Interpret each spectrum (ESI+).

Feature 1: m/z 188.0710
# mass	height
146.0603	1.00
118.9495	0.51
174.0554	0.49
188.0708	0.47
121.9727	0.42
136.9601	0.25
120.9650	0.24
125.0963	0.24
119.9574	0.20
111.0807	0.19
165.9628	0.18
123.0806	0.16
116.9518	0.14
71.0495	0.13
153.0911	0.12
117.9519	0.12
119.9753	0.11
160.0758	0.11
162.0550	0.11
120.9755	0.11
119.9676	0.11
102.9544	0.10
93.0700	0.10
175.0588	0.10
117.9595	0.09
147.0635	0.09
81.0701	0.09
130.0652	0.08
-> Composition C11H10NO2+; not identified further. Some main peaks are unassigned, so the spectrum may be mixed. It comes off at 3.4 min.

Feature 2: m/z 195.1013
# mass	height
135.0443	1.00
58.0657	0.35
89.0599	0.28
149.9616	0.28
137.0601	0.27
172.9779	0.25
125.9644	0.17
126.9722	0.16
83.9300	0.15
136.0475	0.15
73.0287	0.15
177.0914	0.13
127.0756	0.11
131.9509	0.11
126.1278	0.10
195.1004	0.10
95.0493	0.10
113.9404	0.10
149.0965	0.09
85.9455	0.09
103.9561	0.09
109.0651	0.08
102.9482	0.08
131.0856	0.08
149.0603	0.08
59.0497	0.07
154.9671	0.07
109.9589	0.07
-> Tentative composition C11H15O3+. Confidence 0.63. It comes off at 2.3 min.
Peak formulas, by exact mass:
  m/z 59.0497 C3H7O+
  m/z 73.0287 C3H5O2+
  m/z 95.0493 C6H7O+
  m/z 109.0651 C7H9O+
  m/z 127.0756 C7H11O2+
  m/z 131.0856 C10H11+
  m/z 135.0443 C8H7O2+
  m/z 137.0601 C8H9O2+
  m/z 149.0603 C9H9O2+
  m/z 149.0965 C10H13O+
  m/z 177.0914 C11H13O2+
  m/z 195.1004 C11H15O3+ (precursor)

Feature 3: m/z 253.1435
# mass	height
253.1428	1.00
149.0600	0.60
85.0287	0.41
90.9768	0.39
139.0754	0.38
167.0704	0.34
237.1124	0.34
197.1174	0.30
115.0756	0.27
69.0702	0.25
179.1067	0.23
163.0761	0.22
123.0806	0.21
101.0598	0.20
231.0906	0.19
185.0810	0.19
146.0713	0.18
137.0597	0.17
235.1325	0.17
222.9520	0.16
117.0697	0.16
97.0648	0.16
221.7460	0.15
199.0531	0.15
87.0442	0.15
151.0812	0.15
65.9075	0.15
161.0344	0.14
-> Tentative composition C14H21O4+. Confidence 0.80. It comes off at 2.8 min.
Peak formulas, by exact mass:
  m/z 69.0702 C5H9+
  m/z 85.0287 C4H5O2+
  m/z 87.0442 C4H7O2+
  m/z 97.0648 C6H9O+
  m/z 101.0598 C5H9O2+
  m/z 115.0756 C6H11O2+
  m/z 117.0697 C9H9+
  m/z 123.0806 C8H11O+
  m/z 137.0597 C8H9O2+
  m/z 139.0754 C8H11O2+
  m/z 149.0600 C9H9O2+
  m/z 163.0761 C10H11O2+
  m/z 167.0704 C9H11O3+
  m/z 179.1067 C11H15O2+
  m/z 185.0810 C9H13O4+
  m/z 197.1174 C11H17O3+
  m/z 235.1325 C14H19O3+
  m/z 237.1124 C13H17O4+
  m/z 253.1428 C14H21O4+ (precursor)
Possible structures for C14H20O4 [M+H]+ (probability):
  0.06 CC1(C)COC(C2C3CC4OC(=O)CC4C32)OC1
  0.04 CC1(C)C(C=CC(=O)OC2CCCC2)C1C(=O)O
  0.90 not listed

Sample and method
Organism: Mus musculus
Instrument: Q Exactive
Material: serum
Method: C18 positive mode DDA Q Exactive
Data set: Maternal Infant Mouse Antibiotics
